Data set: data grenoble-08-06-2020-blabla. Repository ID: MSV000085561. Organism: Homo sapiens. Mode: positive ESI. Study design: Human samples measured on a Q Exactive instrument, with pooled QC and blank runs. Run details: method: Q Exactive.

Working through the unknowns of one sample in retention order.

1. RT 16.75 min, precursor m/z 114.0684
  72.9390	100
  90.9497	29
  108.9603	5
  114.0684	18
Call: Likely inorganic or metal-containing ion. (p = 0.80)

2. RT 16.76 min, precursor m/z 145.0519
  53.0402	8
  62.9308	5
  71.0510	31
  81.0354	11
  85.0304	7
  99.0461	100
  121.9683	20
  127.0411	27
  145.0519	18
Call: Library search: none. Formula: undetermined. Precursor loses H2O to 127.0411, CH2O2 to 99.0461, CH2O2 + H2O to 81.0354, C2H2O3 to 71.0510.

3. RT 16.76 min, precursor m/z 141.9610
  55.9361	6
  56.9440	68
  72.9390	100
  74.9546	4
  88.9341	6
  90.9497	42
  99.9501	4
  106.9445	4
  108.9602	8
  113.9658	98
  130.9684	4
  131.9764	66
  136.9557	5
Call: Likely inorganic or metal-containing ion. (p = 0.80)
